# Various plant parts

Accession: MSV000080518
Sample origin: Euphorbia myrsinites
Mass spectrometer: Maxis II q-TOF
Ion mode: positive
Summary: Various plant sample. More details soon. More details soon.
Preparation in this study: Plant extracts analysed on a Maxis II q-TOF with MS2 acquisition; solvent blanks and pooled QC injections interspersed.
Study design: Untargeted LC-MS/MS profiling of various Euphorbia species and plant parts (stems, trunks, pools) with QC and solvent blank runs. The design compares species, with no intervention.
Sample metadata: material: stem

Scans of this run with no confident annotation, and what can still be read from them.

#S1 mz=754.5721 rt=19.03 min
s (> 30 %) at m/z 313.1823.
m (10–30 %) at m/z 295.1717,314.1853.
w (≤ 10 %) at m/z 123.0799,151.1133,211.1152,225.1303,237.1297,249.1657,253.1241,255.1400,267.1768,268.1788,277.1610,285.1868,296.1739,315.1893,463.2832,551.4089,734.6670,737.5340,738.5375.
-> Low-mass fragments fit 151.1133 C10H15O+. Ranked ion formulas (unconfirmed): C43H81NO7P+ 0.17.

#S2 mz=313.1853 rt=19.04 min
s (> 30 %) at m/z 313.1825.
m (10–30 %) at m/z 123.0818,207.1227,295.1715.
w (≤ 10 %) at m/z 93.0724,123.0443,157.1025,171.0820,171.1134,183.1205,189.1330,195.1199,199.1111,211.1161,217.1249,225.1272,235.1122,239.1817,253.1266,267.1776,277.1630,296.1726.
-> Precursor loses 2 H2O to 277.1630, CH2O2 to 267.1776. Low-mass fragments fit 123.0818 C8H11O+.

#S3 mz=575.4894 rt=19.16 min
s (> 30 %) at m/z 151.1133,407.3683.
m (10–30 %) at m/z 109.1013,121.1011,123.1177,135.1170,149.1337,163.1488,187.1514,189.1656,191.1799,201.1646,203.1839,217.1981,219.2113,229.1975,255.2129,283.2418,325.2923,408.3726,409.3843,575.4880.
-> Best ion formula, uncertain: C40H63O2+. A better scan would help confirm this. (p = 0.69).
Peaks:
- 109.1013: C8H13+
- 121.1011: C9H13+
- 123.1177: C9H15+
- 135.1170: C10H15+
- 149.1337: C11H17+
- 151.1133: C10H15O+
- 163.1488: C12H19+
- 189.1656: C14H21+
- 191.1799: C14H23+
- 201.1646: C15H21+
- 219.2113: C16H27+
- 255.2129: C19H27+
- 283.2418: C21H31+
- 407.3683: C30H47+
- 409.3843: C30H49+

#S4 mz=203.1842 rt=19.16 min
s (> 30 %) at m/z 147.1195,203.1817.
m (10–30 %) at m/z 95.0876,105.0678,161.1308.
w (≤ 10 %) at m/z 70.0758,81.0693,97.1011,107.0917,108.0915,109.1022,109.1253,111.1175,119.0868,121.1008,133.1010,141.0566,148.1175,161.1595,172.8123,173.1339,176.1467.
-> Unknown.

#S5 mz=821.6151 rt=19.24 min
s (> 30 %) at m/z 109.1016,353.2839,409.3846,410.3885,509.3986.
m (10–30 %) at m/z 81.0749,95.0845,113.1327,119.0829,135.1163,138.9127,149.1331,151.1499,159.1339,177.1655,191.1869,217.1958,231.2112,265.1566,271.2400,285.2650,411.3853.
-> Low-mass fragments fit 149.1331 C11H17+, 113.1327 C8H17+, 109.1016 C8H13+.

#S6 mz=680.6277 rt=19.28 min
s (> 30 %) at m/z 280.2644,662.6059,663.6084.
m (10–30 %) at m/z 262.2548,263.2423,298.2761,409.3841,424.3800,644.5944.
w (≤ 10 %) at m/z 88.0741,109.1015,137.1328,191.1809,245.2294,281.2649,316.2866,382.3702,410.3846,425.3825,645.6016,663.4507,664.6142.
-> Low-mass fragments fit 109.1015 C8H13+, 88.0741 C4H10NO+. Ranked ion formulas (unconfirmed): C46H82NO2+ 0.17.

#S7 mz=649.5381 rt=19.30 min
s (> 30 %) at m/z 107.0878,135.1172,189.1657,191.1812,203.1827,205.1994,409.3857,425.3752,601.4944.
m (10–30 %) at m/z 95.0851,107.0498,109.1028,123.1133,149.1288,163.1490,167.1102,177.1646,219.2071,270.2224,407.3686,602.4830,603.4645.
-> Low-mass fragments fit 163.1490 C12H19+, 135.1172 C10H15+, 109.1028 C8H13+.

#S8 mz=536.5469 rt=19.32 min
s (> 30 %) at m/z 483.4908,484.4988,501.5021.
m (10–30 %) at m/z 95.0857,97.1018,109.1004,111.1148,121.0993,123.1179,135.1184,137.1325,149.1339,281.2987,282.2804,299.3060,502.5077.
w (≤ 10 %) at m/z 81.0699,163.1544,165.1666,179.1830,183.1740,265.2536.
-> Low-mass fragments fit 163.1544 C6H19N4O+, 149.1339 C11H17+, 135.1184 C10H15+, 123.1179 C9H15+, 111.1148 C8H15+, 97.1018 C7H13+.

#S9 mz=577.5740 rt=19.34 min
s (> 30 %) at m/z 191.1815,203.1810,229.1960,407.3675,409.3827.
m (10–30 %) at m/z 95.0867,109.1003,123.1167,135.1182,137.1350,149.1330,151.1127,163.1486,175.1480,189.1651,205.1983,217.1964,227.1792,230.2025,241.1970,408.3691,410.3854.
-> Low-mass fragments fit 163.1486 C12H19+, 149.1330 C11H17+, 135.1182 C10H15+, 95.0867 C7H11+. Ranked ion formulas (unconfirmed): C42H73+ 0.22.

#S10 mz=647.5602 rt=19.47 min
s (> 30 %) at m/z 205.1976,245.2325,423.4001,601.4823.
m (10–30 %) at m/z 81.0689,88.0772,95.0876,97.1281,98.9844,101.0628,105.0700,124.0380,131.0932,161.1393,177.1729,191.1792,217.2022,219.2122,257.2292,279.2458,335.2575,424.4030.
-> Low-mass fragments fit 161.1393 C6H17N4O+, 88.0772 C4H10NO+.

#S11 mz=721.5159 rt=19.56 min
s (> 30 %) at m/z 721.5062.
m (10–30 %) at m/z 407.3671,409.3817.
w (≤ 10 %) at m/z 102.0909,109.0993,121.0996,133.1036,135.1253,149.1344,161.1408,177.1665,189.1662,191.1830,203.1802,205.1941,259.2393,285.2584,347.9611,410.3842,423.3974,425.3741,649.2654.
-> Low-mass fragments fit 161.1408 C6H17N4O+.

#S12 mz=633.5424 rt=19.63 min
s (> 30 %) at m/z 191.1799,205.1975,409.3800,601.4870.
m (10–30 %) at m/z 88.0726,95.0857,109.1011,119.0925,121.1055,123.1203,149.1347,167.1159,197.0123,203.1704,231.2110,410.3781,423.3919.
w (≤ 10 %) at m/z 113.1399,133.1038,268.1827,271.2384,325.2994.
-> Best ion formula, uncertain: C40H73O5+. A better scan would help confirm this. Much of the strong signal is not assigned to this ion.

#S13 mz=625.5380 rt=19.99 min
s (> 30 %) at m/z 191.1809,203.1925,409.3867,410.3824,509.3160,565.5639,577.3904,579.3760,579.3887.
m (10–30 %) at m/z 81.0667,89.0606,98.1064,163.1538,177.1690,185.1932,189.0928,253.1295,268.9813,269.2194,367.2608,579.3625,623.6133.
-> Low-mass fragments fit 163.1538 C6H19N4O+, 89.0606 C4H9O2+.
